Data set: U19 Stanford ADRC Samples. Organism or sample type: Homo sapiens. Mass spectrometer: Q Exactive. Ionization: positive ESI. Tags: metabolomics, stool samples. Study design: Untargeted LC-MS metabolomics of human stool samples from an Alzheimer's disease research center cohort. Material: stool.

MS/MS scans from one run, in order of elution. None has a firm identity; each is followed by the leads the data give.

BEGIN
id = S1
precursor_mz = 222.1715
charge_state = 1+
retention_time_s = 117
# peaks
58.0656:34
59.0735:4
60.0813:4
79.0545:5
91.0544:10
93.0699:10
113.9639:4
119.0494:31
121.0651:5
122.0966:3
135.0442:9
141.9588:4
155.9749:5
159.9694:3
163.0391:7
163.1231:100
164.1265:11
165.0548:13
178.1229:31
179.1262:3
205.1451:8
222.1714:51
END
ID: Best ion formula, uncertain: C11H20N5+.
Peak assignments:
222.1714 C11H20N5+ (precursor)
205.1451 C11H17N4+ (NH3 lost)
163.1231 C10H15N2+ (CH5N3 lost)
93.0699 C7H9+ (C4H11N5 lost)
91.0544 C7H7+ (C4H13N5 lost)
79.0545 C6H7+ (C5H13N5 lost)
58.0656 C3H8N+ (C8H12N4 lost)

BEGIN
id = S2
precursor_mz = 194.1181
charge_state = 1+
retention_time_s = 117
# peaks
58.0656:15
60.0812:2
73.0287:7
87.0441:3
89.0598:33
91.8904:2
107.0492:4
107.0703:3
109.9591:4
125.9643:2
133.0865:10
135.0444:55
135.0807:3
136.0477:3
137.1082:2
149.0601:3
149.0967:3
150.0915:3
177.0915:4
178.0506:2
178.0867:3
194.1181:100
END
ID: Best ion formula, uncertain: C11H16NO2+.
Ranked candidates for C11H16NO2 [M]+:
(3-carboxyphenyl)methyl-trimethylazanium, C[N+](C)(C)Cc1cccc(C(=O)O)c1: 29%
(4-carboxyphenyl)methyl-trimethylazanium, C[N+](C)(C)Cc1ccc(C(=O)O)cc1: 5%
other: 66%
Peak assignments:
194.1181 C11H16NO2+ (precursor)
178.0867 C10H12NO2+ (CH4 lost)
177.0915 C11H13O2+ (NH3 lost)
150.0915 C9H12NO+ (C2H4O lost)
149.0967 C10H13O+ (CH3NO lost)
149.0601 C9H9O2+ (C2H7N lost)
135.0807 C9H11O+ (C2H5NO lost)
135.0444 C8H7O2+ (C3H9N lost)
107.0492 C7H7O+ (C4H9NO lost)
87.0441 C4H7O2+ (C7H9N lost)
73.0287 C3H5O2+ (C8H11N lost)
58.0656 C3H8N+ (C8H8O2 lost)

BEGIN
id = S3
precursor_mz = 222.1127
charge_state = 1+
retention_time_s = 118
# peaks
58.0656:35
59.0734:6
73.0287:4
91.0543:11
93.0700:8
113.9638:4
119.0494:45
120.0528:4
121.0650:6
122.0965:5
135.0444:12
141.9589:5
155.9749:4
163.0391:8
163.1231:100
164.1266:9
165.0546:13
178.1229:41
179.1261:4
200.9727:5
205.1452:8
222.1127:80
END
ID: Best ion formula, uncertain: C12H16NO3+.
Peak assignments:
222.1127 C12H16NO3+ (precursor)
178.1229 C11H16NO+ (CO2 lost)
165.0546 C9H9O3+ (C3H7N lost)
163.0391 C9H7O3+ (C3H9N lost)
135.0444 C8H7O2+ (C4H9NO lost)
122.0965 C8H12N+ (C4H4O3 lost)
121.0650 C8H9O+ (C4H7NO2 lost)
119.0494 C8H7O+ (C4H9NO2 lost)
93.0700 C7H9+ (C5H7NO3 lost)
91.0543 C7H7+ (C5H9NO3 lost)
73.0287 C3H5O2+ (C9H11NO lost)
58.0656 C3H8N+ (C9H8O3 lost)

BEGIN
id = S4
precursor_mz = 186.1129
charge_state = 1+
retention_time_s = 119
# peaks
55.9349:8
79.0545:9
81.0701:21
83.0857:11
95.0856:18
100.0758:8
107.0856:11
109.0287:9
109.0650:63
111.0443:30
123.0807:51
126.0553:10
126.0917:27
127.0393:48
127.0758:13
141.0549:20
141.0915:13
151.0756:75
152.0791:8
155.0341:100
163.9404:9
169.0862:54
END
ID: Composition C9H16NO3+; not identified further.
Peak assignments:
169.0862 C9H13O3+ (NH3 lost)
151.0756 C9H11O2+ (H2O + NH3 lost)
141.0915 C8H13O2+ (CH3NO lost)
141.0549 C7H9O3+ (C2H7N lost)
127.0758 C7H11O2+ (C2H5NO lost)
127.0393 C6H7O3+ (C3H9N lost)
126.0917 C7H12NO+ (C2H4O2 lost)
126.0553 C6H8NO2+ (C3H8O lost)
123.0807 C8H11O+ (CH5NO2 lost)
111.0443 C6H7O2+ (C3H9NO lost)
109.0650 C7H9O+ (C2H7NO2 lost)
109.0287 C6H5O2+ (C3H11NO lost)
107.0856 C8H11+ (CH5NO3 lost)
100.0758 C5H10NO+ (C4H6O2 lost)
95.0856 C7H11+ (C2H5NO3 lost)
83.0857 C6H11+ (C3H5NO3 lost)
81.0701 C6H9+ (C3H7NO3 lost)
79.0545 C6H7+ (C3H9NO3 lost)

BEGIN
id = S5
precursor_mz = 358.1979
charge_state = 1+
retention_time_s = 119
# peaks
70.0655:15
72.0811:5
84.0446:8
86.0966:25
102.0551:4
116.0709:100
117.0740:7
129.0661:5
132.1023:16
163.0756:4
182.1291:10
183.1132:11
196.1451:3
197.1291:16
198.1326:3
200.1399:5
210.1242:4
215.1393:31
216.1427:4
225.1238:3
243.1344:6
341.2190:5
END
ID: Tentatively Glu-Leu-Pro, CC(C)CC(NC(=O)C(N)CCC(=O)O)C(=O)N1CCCC1C(=O)O or a related isomer (C16H27N3O6, [M+H]+). Likely class: Carboxylic acids and derivatives.
Ranked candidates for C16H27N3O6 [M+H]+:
Glu-Leu-Pro, CC(C)CC(NC(=O)C(N)CCC(=O)O)C(=O)N1CCCC1C(=O)O: 40%
Glu-Ile-Pro, CCC(C)C(NC(=O)C(N)CCC(=O)O)C(=O)N1CCCC1C(=O)O: 5%
other: 55%
Peak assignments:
243.1344 C11H19N2O4+ (C5H9NO2 lost)
215.1393 C10H19N2O3+ (C6H9NO3 lost)
200.1399 C9H18N3O2+ (C7H10O4 lost)
197.1291 C10H17N2O2+ (C6H11NO4 lost)
183.1132 C9H15N2O2+ (C7H13NO4 lost)
182.1291 C9H16N3O+ (C7H12O5 lost)
132.1023 C6H14NO2+
129.0661 C5H9N2O2+
116.0709 C5H10NO2+
102.0551 C4H8NO2+
86.0966 C5H12N+
84.0446 C4H6NO+
72.0811 C4H10N+
70.0655 C4H8N+

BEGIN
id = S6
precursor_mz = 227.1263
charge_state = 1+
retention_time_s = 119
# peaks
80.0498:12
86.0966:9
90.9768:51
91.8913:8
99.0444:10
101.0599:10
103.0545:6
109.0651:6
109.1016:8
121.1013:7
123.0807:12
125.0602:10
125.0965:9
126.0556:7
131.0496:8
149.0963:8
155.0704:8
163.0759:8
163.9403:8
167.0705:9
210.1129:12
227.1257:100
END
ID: Fragments with one fitting formula: 155.0704 C8H11O3+, 149.0963 C10H13O+, 125.0965 C8H13O+, 125.0602 C7H9O2+, 123.0807 C8H11O+, 121.1013 C9H13+, 109.1016 C8H13+, 109.0651 C7H9O+, 101.0599 C5H9O2+, 99.0444 C5H7O2+, 86.0966 C5H12N+, 80.0498 C5H6N+.

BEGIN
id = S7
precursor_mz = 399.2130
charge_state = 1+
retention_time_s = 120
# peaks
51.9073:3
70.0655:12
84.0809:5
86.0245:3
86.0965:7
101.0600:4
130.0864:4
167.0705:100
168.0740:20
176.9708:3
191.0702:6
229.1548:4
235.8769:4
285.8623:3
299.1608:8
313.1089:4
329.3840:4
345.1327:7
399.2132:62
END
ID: Tentative formulas, best first: C19H31N2O7+ (69% of fragment height). Assuming C19H31N2O7+: fragment formulas: 299.1608 C14H23N2O5+, 191.0702 C11H11O3+, 167.0705 C9H11O3+, 86.0965 C5H12N+, 84.0809 C5H10N+, 70.0655 C4H8N+.

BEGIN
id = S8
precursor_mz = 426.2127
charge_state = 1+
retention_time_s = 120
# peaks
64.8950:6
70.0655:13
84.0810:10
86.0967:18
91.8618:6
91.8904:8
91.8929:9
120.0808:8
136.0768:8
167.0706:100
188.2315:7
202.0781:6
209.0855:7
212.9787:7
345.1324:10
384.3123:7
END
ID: C21H32NO8+; most likely C21H28O8 as [M+NH4]+. No structure assigned.
Peak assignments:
167.0706 C9H11O3+

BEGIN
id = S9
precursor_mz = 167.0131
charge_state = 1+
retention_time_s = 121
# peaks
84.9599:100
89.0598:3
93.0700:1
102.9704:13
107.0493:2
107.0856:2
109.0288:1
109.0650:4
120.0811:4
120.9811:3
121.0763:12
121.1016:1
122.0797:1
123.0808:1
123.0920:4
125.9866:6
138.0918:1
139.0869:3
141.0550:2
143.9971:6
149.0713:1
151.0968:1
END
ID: Likely inorganic or metal-containing ion.

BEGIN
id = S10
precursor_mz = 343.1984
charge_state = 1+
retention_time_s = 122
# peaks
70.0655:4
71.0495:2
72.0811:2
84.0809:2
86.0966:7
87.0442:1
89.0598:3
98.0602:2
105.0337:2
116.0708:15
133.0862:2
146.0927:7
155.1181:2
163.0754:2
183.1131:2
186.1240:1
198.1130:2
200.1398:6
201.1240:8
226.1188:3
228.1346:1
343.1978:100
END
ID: C15H27N4O5+; most likely C15H26N4O5 as [M+H]+. No structure assigned.
Peak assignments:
343.1978 C15H27N4O5+ (precursor)
228.1346 C10H18N3O3+ (C5H9NO2 lost)
226.1188 C10H16N3O3+ (C5H11NO2 lost)
201.1240 C9H17N2O3+ (C6H10N2O2 lost)
200.1398 C9H18N3O2+ (C6H9NO3 lost)
198.1130 C10H16NO3+ (C5H11N3O2 lost)
186.1240 C8H16N3O2+ (C7H11NO3 lost)
183.1131 C9H15N2O2+ (C6H12N2O3 lost)
163.0754 C10H11O2+ (C5H16N4O3 lost)
155.1181 C8H15N2O+ (C7H12N2O4 lost)
146.0927 C5H12N3O2+ (C10H15NO3 lost)
133.0862 C6H13O3+
116.0708 C5H10NO2+
105.0337 C7H5O+
98.0602 C5H8NO+
89.0598 C4H9O2+
87.0442 C4H7O2+
86.0966 C5H12N+
84.0809 C5H10N+
72.0811 C4H10N+
71.0495 C4H7O+
70.0655 C4H8N+

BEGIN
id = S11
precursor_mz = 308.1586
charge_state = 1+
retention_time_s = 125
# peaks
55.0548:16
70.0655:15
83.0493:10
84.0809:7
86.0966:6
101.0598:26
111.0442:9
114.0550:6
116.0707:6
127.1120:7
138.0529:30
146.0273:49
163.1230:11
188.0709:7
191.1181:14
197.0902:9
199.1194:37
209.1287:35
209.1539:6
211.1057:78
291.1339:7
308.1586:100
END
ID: C13H23N3NaO4+; most likely C13H23N3O4 as [M+Na]+. No structure assigned. This scan alone may not settle the call.
Peak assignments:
308.1586 C13H23N3NaO4+ (precursor)
211.1057 C8H16N2NaO3+ (C5H7NO lost)
209.1287 C11H17N2O2+ (C2H6NNaO2 lost)
197.0902 C7H14N2NaO3+ (C6H9NO lost)
191.1181 C11H15N2O+ (C2H8NNaO3 lost)
188.0709 C11H10NO2+ (C2H13N2NaO2 lost)
163.1230 C10H15N2+ (C3H8NNaO4 lost)
138.0529 C5H9NNaO2+ (C8H14N2O2 lost)
127.1120 C8H15O+ (C5H8N3NaO3 lost)
116.0707 C5H10NO2+ (C8H13N2NaO2 lost)
114.0550 C5H8NO2+ (C8H15N2NaO2 lost)
111.0442 C6H7O2+ (C7H16N3NaO2 lost)
101.0598 C5H9O2+
86.0966 C5H12N+
84.0809 C5H10N+
83.0493 C5H7O+
70.0655 C4H8N+
55.0548 C4H7+

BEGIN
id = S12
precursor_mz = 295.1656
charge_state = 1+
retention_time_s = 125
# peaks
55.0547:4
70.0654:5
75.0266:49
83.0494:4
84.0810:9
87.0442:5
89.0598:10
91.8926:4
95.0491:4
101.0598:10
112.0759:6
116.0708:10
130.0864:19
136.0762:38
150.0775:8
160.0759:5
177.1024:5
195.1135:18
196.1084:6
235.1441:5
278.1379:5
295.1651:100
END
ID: Best ion formula, uncertain: C15H23N2O4+.
Peak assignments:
295.1651 C15H23N2O4+ (precursor)
235.1441 C13H19N2O2+ (C2H4O2 lost)
195.1135 C10H15N2O2+ (C5H8O2 lost)
177.1024 C10H13N2O+ (C5H10O3 lost)
160.0759 C10H10NO+ (C5H13NO3 lost)
136.0762 C8H10NO+ (C7H13NO3 lost)
130.0864 C6H12NO2+ (C9H11NO2 lost)
116.0708 C5H10NO2+ (C10H13NO2 lost)
112.0759 C6H10NO+ (C9H13NO3 lost)
101.0598 C5H9O2+ (C10H14N2O2 lost)
95.0491 C6H7O+
87.0442 C4H7O2+
84.0810 C5H10N+
83.0494 C5H7O+
70.0654 C4H8N+
55.0547 C4H7+

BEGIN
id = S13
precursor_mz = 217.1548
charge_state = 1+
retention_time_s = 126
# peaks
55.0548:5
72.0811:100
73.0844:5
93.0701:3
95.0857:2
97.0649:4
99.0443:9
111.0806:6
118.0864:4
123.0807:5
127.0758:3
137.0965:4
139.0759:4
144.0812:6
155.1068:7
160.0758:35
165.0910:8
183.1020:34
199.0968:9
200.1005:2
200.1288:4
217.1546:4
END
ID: C10H21N2O3+; most likely C10H20N2O3 as [M+H]+. No structure assigned. Likely class: Carboxylic acids and derivatives.
Peak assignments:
217.1546 C10H21N2O3+ (precursor)
155.1068 C9H15O2+ (CH6N2O lost)
137.0965 C9H13O+ (CH8N2O2 lost)
123.0807 C8H11O+ (C2H10N2O2 lost)
118.0864 C5H12NO2+ (C5H9NO lost)
111.0806 C7H11O+ (C3H10N2O2 lost)
99.0443 C5H7O2+ (C5H14N2O lost)
72.0811 C4H10N+ (C6H11NO3 lost)
55.0548 C4H7+ (C6H14N2O3 lost)

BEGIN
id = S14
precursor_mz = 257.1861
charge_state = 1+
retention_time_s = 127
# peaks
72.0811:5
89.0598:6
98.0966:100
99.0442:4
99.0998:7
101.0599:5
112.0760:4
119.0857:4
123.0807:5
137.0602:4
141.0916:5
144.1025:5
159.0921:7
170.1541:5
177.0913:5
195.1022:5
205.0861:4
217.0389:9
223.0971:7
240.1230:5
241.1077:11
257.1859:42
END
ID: C13H25N2O3+; most likely C13H24N2O3 as [M+H]+. No structure assigned. This scan alone may not settle the call.
Ranked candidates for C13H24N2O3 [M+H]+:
3-methyl-2-(3-piperidin-1-ylpropanoylamino)butanoic acid, CC(C)C(NC(=O)CCN1CCCCC1)C(=O)O: 8%
4-methyl-2-[(2-piperidin-1-ylacetyl)amino]pentanoic acid, CC(C)CC(NC(=O)CN1CCCCC1)C(=O)O: 6%
3-methyl-2-[(2-piperidin-1-ylacetyl)amino]pentanoic acid, CCC(C)C(NC(=O)CN1CCCCC1)C(=O)O: 4%
other: 82%
Peak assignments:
257.1859 C13H25N2O3+ (precursor)
170.1541 C10H20NO+ (C3H5NO2 lost)
159.0921 C10H11N2+ (C3H14O3 lost)
144.1025 C7H14NO2+ (C6H11NO lost)
141.0916 C8H13O2+ (C5H12N2O lost)
123.0807 C8H11O+ (C5H14N2O2 lost)
119.0857 C9H11+ (C4H14N2O3 lost)
101.0599 C5H9O2+ (C8H16N2O lost)
99.0442 C5H7O2+ (C8H18N2O lost)
98.0966 C6H12N+ (C7H13NO3 lost)
72.0811 C4H10N+ (C9H15NO3 lost)

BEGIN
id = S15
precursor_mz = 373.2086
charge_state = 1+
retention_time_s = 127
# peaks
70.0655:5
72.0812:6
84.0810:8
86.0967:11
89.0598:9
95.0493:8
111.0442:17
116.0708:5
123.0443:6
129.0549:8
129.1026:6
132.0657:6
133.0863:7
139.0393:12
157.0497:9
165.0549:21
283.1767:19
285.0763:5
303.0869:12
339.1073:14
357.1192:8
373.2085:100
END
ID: Fragments with one fitting formula: 139.0393 C7H7O3+, 133.0863 C6H13O3+, 132.0657 C5H10NO3+, 129.1026 C6H13N2O+, 129.0549 C6H9O3+, 123.0443 C7H7O2+, 116.0708 C5H10NO2+, 111.0442 C6H7O2+, 95.0493 C6H7O+, 89.0598 C4H9O2+, 86.0967 C5H12N+, 84.0810 C5H10N+, 72.0812 C4H10N+, 70.0655 C4H8N+.
